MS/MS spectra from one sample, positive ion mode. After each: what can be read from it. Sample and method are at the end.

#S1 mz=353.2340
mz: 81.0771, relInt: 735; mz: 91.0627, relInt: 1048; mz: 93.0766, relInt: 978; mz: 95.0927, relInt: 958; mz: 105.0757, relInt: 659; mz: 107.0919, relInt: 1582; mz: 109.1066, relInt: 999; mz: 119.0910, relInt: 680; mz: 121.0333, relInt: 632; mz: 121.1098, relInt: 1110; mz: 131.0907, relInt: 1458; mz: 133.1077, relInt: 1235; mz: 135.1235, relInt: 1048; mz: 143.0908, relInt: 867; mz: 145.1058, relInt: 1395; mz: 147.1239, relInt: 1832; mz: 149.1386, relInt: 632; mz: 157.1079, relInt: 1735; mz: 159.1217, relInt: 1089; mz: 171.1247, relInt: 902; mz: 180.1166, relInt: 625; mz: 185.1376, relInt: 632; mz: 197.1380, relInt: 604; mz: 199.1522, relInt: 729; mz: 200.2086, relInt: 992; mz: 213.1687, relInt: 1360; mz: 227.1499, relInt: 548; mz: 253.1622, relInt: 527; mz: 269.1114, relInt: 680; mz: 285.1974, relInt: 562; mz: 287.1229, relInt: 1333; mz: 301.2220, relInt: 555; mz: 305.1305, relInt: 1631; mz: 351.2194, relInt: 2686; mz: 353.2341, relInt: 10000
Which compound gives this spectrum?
Best ion formula, uncertain: C20H33O5+. It comes off at 294 s.

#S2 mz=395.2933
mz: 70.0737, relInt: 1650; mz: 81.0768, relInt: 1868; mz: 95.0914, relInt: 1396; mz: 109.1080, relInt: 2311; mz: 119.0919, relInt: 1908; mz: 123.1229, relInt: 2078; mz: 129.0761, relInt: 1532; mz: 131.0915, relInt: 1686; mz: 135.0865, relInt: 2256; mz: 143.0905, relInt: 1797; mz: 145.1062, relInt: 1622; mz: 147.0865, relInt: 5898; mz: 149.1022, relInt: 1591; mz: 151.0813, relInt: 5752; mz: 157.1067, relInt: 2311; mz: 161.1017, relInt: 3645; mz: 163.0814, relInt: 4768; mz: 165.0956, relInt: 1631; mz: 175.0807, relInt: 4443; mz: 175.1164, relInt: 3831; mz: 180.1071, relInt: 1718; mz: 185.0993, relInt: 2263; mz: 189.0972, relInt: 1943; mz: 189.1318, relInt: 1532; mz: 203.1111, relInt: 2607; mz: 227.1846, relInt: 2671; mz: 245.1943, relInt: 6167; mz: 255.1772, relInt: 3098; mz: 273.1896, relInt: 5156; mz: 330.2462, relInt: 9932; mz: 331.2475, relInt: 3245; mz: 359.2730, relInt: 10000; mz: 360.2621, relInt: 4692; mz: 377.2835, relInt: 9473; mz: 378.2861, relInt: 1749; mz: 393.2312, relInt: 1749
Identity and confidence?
The ion is C22H39N2O4+. This scan alone may not settle the call. Some main peaks are unassigned, so the spectrum may be mixed. It comes off at 295 s.

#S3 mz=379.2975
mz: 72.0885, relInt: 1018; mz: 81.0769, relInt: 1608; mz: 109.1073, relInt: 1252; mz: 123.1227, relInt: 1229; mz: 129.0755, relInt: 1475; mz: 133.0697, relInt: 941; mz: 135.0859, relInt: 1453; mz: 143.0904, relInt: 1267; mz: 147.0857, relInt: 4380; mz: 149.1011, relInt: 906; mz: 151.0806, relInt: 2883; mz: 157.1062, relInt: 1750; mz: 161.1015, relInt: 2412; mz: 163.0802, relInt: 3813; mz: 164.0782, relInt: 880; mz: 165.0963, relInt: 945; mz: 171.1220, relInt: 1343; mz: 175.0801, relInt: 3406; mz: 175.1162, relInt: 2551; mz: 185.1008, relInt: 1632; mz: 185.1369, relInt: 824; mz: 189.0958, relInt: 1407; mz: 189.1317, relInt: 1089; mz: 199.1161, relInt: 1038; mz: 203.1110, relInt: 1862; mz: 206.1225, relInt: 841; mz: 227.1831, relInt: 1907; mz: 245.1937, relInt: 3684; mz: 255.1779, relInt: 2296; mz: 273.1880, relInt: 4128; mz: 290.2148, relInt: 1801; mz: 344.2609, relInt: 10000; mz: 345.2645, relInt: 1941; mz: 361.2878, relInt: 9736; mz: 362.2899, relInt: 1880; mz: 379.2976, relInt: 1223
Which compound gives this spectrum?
Best ion formula, uncertain: C22H39N2O3+. This scan alone may not settle the call. Some main peaks are unassigned, so the spectrum may be mixed. It comes off at 302 s.

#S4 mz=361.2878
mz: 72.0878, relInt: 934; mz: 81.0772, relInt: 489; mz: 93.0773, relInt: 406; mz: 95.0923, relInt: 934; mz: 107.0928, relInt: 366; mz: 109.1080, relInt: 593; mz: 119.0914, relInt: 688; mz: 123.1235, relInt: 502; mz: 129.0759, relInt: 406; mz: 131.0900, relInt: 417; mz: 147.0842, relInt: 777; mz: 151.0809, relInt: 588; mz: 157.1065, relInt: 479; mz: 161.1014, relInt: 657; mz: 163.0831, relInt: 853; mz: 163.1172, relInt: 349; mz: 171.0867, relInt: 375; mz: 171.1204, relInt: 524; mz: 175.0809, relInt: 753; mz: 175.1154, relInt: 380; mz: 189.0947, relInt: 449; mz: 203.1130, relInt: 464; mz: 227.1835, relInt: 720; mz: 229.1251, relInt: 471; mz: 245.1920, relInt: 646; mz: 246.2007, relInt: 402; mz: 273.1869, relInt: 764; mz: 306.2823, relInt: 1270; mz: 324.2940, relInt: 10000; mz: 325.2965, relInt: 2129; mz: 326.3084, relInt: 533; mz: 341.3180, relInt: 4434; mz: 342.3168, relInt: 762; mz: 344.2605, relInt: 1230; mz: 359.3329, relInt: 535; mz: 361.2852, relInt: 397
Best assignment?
The ion is C22H37N2O2+. This scan alone may not settle the call. Some main peaks are unassigned, so the spectrum may be mixed. It comes off at 307 s.

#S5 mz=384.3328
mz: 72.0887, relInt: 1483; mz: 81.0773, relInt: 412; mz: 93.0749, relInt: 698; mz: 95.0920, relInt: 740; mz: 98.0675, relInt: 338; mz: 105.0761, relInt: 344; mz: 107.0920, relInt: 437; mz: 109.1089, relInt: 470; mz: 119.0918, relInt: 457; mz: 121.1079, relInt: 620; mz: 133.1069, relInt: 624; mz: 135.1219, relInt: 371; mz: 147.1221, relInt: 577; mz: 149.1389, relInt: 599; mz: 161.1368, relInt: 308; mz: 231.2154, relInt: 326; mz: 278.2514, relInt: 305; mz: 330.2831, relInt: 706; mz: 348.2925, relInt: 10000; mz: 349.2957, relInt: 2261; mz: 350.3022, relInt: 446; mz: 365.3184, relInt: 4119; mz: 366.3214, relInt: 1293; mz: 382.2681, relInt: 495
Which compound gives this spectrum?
Not annotated. It comes off at 307 s.

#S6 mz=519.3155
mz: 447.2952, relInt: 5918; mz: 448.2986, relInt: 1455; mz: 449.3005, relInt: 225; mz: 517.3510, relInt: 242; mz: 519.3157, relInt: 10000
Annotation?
Ion C24H48NaO10+, likely [M+Na]+ of C24H48O10; structure open. Likely class: Carboxylic acids and derivatives. It comes off at 309 s.
Structure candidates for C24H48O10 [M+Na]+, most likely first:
- CC(O)COC(C)COC(C)COC(C)COC(C)COC(C)COC(C)COCCC(=O)O 22%
- CC(O)COC(C)COC(C)COC(C)COC(C)COC(C)COC(C)COC(C)C(=O)O (in silico) 4%
- CCCCCCCOCCOCCOCCOCCOCCOCCOCCOCCC(=O)O 3%
- CC(CO)OCC(C)OCC(C)OCC(C)OCC(C)OCC(C)OCC(C)OCCC(=O)O (in silico) 3%
- something else 68%

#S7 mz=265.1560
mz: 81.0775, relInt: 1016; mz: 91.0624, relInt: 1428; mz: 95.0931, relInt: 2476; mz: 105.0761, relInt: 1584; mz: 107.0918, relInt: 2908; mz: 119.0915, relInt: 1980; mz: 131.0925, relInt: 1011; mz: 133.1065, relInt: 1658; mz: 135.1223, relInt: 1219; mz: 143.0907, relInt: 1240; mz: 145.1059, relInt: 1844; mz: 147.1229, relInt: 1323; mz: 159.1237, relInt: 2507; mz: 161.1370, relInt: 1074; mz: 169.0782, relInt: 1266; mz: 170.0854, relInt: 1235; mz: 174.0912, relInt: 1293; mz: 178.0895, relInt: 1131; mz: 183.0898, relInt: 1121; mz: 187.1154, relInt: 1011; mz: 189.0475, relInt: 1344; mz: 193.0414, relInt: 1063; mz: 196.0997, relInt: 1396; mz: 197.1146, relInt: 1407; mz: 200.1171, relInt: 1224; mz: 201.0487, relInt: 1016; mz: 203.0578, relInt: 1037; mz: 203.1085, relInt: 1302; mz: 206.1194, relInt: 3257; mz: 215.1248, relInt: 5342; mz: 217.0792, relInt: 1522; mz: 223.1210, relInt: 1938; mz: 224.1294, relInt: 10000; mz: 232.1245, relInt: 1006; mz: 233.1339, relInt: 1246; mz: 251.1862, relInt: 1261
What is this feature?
Neutral losses: C3H9NO2 to 174.0912. By mass alone: 159.1237 C6H15N4O+. It comes off at 312 s.

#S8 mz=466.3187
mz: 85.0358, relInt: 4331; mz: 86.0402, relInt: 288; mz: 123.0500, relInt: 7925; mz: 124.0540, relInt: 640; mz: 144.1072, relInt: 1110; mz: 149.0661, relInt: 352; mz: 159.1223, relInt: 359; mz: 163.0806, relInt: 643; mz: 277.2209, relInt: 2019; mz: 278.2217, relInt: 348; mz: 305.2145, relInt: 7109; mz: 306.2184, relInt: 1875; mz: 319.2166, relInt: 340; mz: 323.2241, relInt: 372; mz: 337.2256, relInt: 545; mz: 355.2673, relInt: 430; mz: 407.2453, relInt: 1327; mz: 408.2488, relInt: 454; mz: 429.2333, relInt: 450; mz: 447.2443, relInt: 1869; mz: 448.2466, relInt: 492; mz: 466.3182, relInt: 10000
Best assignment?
The ion is C26H44NO6+. It comes off at 315 s.

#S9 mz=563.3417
mz: 107.0917, relInt: 130; mz: 120.0874, relInt: 81; mz: 123.1200, relInt: 81; mz: 126.0265, relInt: 101; mz: 148.0113, relInt: 90; mz: 159.1214, relInt: 133, assignment: C9H19S+; mz: 295.2341, relInt: 84; mz: 317.1956, relInt: 84, assignment: C16H29O6+; mz: 371.1021, relInt: 86; mz: 389.2163, relInt: 146; mz: 407.1107, relInt: 381; mz: 411.2904, relInt: 81; mz: 429.2316, relInt: 164; mz: 437.1145, relInt: 107; mz: 438.3244, relInt: 126; mz: 440.3351, relInt: 117; mz: 445.2291, relInt: 91, assignment: C22H37O7S+ loss of C5H14N2O; mz: 447.2617, relInt: 139, assignment: C26H39O4S+ loss of CH12N2O4; mz: 467.2489, relInt: 117; mz: 485.2507, relInt: 252; mz: 491.3212, relInt: 1071, assignment: C24H47N2O6S+ loss of C3H4O2; mz: 492.3250, relInt: 517; mz: 505.3347, relInt: 564, assignment: C25H49N2O6S+ loss of C2H2O2; mz: 506.3423, relInt: 200; mz: 515.2344, relInt: 95; mz: 519.2609, relInt: 248; mz: 520.2540, relInt: 126; mz: 520.3123, relInt: 93; mz: 543.3014, relInt: 99; mz: 545.3466, relInt: 88; mz: 546.3432, relInt: 81; mz: 547.3228, relInt: 95; mz: 560.2924, relInt: 98; mz: 560.3437, relInt: 191; mz: 561.3323, relInt: 892; mz: 563.3411, relInt: 10000, assignment: C27H51N2O8S+ precursor
Identity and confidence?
Best ion formula, uncertain: C27H51N2O8S+. This scan alone may not settle the call. It comes off at 316 s.

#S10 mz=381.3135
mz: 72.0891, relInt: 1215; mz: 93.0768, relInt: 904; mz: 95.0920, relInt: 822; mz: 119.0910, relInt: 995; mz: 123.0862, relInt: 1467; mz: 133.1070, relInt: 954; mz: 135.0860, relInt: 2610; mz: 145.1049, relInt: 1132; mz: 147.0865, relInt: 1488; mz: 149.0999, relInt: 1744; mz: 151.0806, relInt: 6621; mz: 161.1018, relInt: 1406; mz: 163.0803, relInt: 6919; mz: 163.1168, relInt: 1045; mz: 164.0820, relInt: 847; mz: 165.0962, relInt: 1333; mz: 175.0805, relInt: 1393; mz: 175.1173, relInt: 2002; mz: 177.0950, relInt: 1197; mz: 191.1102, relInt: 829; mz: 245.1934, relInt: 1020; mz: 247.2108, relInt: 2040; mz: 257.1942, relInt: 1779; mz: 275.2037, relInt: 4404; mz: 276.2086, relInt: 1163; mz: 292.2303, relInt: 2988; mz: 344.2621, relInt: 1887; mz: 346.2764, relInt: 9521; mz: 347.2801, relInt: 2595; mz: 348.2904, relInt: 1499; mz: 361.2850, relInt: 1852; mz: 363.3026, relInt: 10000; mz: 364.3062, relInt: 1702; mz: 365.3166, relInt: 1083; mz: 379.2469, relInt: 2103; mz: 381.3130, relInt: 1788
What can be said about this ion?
Best ion formula, uncertain: C22H41N2O3+. This scan alone may not settle the call. Some main peaks are unassigned, so the spectrum may be mixed. It comes off at 316 s.

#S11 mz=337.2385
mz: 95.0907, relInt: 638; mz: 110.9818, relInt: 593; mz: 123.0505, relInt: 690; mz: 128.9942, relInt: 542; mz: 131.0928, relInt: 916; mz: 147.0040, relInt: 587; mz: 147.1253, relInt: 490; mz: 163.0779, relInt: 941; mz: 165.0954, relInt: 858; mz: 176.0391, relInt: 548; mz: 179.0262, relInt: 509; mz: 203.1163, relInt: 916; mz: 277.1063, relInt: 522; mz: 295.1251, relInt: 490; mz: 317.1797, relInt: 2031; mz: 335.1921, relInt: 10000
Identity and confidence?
Best ion formula, uncertain: C20H33O4+. The call may need more than this one scan. Some main peaks are unassigned, so the spectrum may be mixed. It comes off at 319 s.

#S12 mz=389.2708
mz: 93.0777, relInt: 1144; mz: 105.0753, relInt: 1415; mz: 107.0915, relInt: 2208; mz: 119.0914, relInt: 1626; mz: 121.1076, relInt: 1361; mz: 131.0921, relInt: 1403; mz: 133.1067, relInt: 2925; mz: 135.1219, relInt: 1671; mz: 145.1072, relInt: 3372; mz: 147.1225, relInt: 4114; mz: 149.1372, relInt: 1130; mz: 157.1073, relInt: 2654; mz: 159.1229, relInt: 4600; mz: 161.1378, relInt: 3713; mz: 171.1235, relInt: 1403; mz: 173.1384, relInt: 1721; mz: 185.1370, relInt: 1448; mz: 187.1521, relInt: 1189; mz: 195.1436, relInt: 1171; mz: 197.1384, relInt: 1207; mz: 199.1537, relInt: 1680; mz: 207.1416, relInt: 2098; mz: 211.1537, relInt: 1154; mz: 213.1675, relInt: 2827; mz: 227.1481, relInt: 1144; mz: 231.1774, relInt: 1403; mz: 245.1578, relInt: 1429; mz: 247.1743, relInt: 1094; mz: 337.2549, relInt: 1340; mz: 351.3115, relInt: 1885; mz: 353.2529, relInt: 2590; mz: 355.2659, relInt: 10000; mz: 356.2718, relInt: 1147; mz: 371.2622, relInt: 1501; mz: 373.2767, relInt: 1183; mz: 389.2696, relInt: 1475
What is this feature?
The ion is C24H37O4+. This scan alone may not settle the call. Some main peaks are unassigned, so the spectrum may be mixed. It comes off at 320 s.

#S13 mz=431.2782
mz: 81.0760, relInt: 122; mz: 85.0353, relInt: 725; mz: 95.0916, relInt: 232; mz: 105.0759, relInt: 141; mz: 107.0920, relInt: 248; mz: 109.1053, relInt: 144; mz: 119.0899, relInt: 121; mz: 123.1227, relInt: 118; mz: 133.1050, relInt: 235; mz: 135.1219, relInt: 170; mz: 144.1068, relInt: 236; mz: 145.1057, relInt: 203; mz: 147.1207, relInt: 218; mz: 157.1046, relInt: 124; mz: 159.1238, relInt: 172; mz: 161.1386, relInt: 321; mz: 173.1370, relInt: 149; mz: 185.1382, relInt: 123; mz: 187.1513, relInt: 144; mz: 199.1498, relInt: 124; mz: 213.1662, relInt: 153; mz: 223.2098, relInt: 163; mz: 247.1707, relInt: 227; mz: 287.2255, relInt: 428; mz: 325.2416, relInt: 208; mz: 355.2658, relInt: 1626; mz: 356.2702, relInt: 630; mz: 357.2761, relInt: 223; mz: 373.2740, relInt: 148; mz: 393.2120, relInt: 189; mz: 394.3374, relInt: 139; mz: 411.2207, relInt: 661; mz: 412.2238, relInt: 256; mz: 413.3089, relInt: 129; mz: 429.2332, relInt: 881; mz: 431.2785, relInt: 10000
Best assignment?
The ion is C24H40NaO5+. It comes off at 323 s.

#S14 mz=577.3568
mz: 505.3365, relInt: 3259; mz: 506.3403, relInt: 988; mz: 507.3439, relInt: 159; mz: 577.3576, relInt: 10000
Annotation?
Ion C27H54NaO11+, likely [M+Na]+ of C27H54O11; structure open. This ion alone may not settle the call. It comes off at 326 s.

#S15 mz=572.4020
mz: 103.0824, relInt: 679; mz: 131.0761, relInt: 3843; mz: 189.1166, relInt: 389; mz: 505.3363, relInt: 10000, assignment: C26H49O9+ loss of CH9NO2
Best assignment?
Ion C27H58NO11+, likely [M+NH4]+ of C27H54O11; structure open. Likely class: Organooxygen compounds. This scan alone may not settle the call. It comes off at 329 s.
Structure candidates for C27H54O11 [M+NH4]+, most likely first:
- CC(O)COC(C)COC(C)COC(C)COC(C)COC(C)COC(C)COC(C)COC(C)C(=O)O (in silico) 19%
- CC(O)COC(C)COC(C)COC(C)C(=O)OC(C)COC(C)COC(C)COC(C)COC(C)CO 6%
- CC(O)COC(C)COC(C)COC(C)COC(C)COC(C)COC(C)COC(C)COCCC(=O)O 3%
- something else 72%

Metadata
Species: Mus musculus
Acquired on: impact
Study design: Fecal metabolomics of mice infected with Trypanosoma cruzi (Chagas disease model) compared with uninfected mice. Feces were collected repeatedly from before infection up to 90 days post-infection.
Treatment: Trypanosoma cruzi infection (CL+Luc)
Method: LC-MS C18 positive ESI, maXis Impact
Health: Chagas disease (infected)
Time: day 10 post-infection
Infection phase: post
Latitude and longitude as deposited: 32.84 N, 117.26 W
Material: feces
Extract: 50% methanol
Accession: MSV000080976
